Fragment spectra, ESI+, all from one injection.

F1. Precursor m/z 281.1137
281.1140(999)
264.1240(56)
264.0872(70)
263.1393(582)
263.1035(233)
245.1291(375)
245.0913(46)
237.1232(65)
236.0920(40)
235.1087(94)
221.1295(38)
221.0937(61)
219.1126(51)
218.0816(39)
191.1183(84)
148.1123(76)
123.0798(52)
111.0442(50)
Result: Tentative composition C13H17N2O5+. The call may need more than this one scan. RT = 1.7 min

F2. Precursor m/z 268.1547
268.1551(999) (C14H22NO4+ (precursor))
251.1033(18)
250.1440(36) (C14H20NO3+)
250.1074(120)
250.0697(35)
232.0971(29)
223.1078(16)
222.1484(18) (C13H20NO2+)
222.1127(22) (C12H16NO3+)
208.1333(27) (C12H18NO2+)
204.1017(28) (C12H14NO2+)
201.0761(14)
152.0707(15) (C8H10NO2+)
141.0550(24) (C7H9O3+)
127.0393(21) (C6H7O3+)
111.0444(15) (C6H7O2+)
97.0287(17) (C5H5O2+)
87.0443(15) (C4H7O2+)
Result: Ion formula C14H22NO4+; adduct and structure open. Confidence 0.94. RT = 1.8 min

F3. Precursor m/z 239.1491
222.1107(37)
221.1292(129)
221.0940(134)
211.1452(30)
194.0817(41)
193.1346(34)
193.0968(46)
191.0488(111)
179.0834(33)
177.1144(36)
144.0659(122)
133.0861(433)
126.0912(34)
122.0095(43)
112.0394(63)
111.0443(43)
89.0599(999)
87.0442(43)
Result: Ranked ion formulas (unconfirmed): C10H23O6+ (score 0.40, explains 42%). Low-mass fragments fit 112.0394 C5H6NO2+, 89.0599 C4H9O2+. RT = 1.9 min

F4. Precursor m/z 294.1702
294.1707(999) (C16H24NO4+ (precursor))
277.1182(46)
276.1613(15)
276.1284(27)
276.0866(18)
262.1302(15)
249.1236(20)
248.1293(13) (C14H18NO3+)
248.0920(13)
234.1473(14)
231.1129(12)
156.1022(16) (C8H14NO2+)
153.0548(13) (C8H9O3+)
139.0387(14) (C7H7O3+)
113.0597(17) (C6H9O2+)
111.0442(20) (C6H7O2+)
101.0600(16) (C5H9O2+)
83.0494(12) (C5H7O+)
Result: Tentative composition C16H24NO4+. The call may need more than this one scan. Confidence 0.61. RT = 1.9 min

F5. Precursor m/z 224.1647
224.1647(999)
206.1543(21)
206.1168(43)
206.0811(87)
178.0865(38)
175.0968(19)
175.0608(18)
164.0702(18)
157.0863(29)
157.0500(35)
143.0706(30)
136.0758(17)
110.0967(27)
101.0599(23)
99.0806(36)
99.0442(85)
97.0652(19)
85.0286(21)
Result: Tentative composition C13H22NO2+. The call may need more than this one scan. RT = 1.9 min

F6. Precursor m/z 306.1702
306.1708(999) (C17H24NO4+ (precursor))
289.1202(21)
288.1607(26) (C17H22NO3+)
288.1274(23)
274.1458(51)
271.1167(14)
271.0810(22)
260.1657(13) (C16H22NO2+)
256.1341(16) (C16H18NO2+)
253.1072(12)
253.0704(17)
247.0712(15)
246.1495(14) (C15H20NO2+)
228.1385(15) (C15H18NO+)
225.0762(17)
130.0864(22) (C6H12NO2+)
126.0551(12) (C6H8NO2+)
96.0809(55) (C6H10N+)
Result: Likely formula C17H23NO4 ([M+H]+, ion C17H24NO4+). Confidence 0.86. RT = 1.9 min.
Candidates for C17H23NO4 [M+H]+, with the chance of each: COC1CC=C2CCN3CCCC4(O)COC(=O)C=C4C23C1: 18% | something else: 82%

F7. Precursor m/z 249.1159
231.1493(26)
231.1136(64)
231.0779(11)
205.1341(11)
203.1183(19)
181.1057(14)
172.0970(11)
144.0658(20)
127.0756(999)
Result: Ranked ion formulas (unconfirmed): C11H21O4S+ (score 0.33, explains 47%). Low-mass fragments fit 127.0756 C7H11O2+. RT = 1.9 min

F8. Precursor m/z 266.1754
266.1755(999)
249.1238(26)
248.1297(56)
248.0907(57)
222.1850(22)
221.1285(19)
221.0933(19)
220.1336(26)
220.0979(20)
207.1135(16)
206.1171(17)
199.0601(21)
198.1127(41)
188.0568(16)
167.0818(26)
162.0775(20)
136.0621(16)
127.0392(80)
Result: Ion formula C15H24NO3+; adduct and structure open. Another ion of the same compound would help confirm this. RT = 2.0 min

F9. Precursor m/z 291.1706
291.1717(790) (C16H23N2O3+ (precursor))
274.1083(14)
273.1602(999) (C16H21N2O2+)
273.1252(66)
273.0873(94)
255.1501(31)
255.1125(14)
255.0771(40)
247.1439(21)
247.1085(72) (C13H15N2O3+)
245.1299(36)
245.0942(17)
229.1327(18)
229.0983(29)
206.1050(16)
205.0976(29)
202.1236(29)
109.0651(14)
Result: [M+H]+ of C16H22N2O3; a weak lead is Procaterol, CCC(NC(C)C)C(O)c1ccc(O)c2nc(O)ccc12 or something close to it. Confidence 0.61. RT = 2.0 min.
Candidates for C16H22N2O3 [M+H]+, with the chance of each: Procaterol, CCC(NC(C)C)C(O)c1ccc(O)c2nc(O)ccc12: 38% | CC1CC23NC4CCN2C(=O)CCC32C(CC(=O)C42)C1O (in silico): 3% | something else: 59%

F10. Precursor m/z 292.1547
292.1553(999) (C16H22NO4+ (precursor))
275.1396(20)
275.1055(17)
274.1446(129) (C16H20NO3+)
274.1096(38)
257.1015(19)
256.1342(18) (C16H18NO2+)
246.1513(20)
246.1120(24) (C14H16NO3+)
239.0920(26)
228.1394(16) (C15H18NO+)
214.0864(15) (C13H12NO2+)
193.0859(16) (C11H13O3+)
125.0602(14) (C7H9O2+)
111.0442(17) (C6H7O2+)
110.0965(19) (C7H12N+)
99.0442(16) (C5H7O2+)
96.0809(42) (C6H10N+)
Result: Likely formula C16H21NO4 ([M+H]+, ion C16H22NO4+). Confidence 0.85. RT = 2.1 min

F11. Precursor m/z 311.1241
311.1236(999) (C14H19N2O6+ (precursor))
294.1369(196)
294.0984(330) (C14H16NO6+)
293.1501(395)
293.1136(740) (C14H17N2O5+)
279.1299(171)
276.0875(159) (C14H14NO5+)
275.1388(130)
275.1027(207) (C14H15N2O4+)
266.1033(182) (C13H16NO5+)
265.1186(272) (C13H17N2O4+)
251.1048(128)
248.0920(203) (C13H14NO4+)
247.1101(160)
220.0970(147) (C12H14NO3+)
138.0550(119) (C7H8NO2+)
124.0759(155) (C7H10NO+)
114.0917(128) (C6H12NO+)
Result: Likely formula C14H18N2O6 ([M+H]+, ion C14H19N2O6+). Confidence 0.85. RT = 2.1 min

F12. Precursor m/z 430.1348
413.1497(274)
413.0999(453)
395.1359(609)
395.0910(999)
377.1248(701)
377.0868(814) (C18H17O9+)
367.1023(454) (C17H19O9+)
359.1138(421)
359.0755(339)
349.1292(474)
349.0922(711) (C17H17O8+)
331.1180(675)
331.0811(417) (C17H15O7+)
313.1074(395)
303.0871(363) (C16H15O6+)
285.1125(319) (C17H17O4+)
155.0338(295) (C7H7O4+)
99.0443(325) (C5H7O2+)
Result: Likely formula C18H20O11 ([M+NH4]+, ion C18H24NO11+). Confidence 0.93. RT = 2.2 min

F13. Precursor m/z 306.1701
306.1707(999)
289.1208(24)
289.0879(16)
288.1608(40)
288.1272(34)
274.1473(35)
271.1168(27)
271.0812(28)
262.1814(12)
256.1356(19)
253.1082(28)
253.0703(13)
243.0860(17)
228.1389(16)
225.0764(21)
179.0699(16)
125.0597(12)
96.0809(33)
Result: Likely formula C17H23NO4 ([M+H]+, ion C17H24NO4+). RT = 2.3 min

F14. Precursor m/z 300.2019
283.1757(486) (C12H27O7+)
283.1234(57)
282.1333(39)
282.0976(52)
265.1082(39)
264.0871(28)
239.1492(43) (C10H23O6+)
236.0919(34)
232.0739(141)
195.1233(36)
180.1385(100) (C11H18NO+)
178.0861(26)
177.1125(162)
133.0861(599)
112.0758(31)
98.0601(67)
89.0599(999) (C4H9O2+)
80.0498(43)
Result: [M+NH4]+ of C12H26O7, probably Hexaethylene glycol, OCCOCCOCCOCCOCCOCCO. Likely class: Organooxygen compounds. Confidence 0.74. RT = 2.4 min.
Candidates for C12H26O7 [M+NH4]+, with the chance of each: Hexaethylene glycol, OCCOCCOCCOCCOCCOCCO: 74% | something else: 26%

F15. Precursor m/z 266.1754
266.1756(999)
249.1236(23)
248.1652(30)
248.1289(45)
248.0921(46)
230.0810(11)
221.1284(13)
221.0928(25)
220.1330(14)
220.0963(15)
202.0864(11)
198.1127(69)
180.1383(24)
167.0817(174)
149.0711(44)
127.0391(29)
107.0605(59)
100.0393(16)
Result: Tentative composition C15H24NO3+. RT = 2.4 min

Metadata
Source given for the study: Ocean Environmental Samples
Acquired on: Q Exactive
Study design: Ocean environmental samples from a CCE P2107 cruise were analysed by LC-MS on a Q Exactive, with domoic acid and related toxin standards.
Setting: ocean, CCE P2107 cruise
Method: Q Exactive
Study: 220420 CCEP2107JA EnvMetabOrbi
Tags: Ocean
Accession: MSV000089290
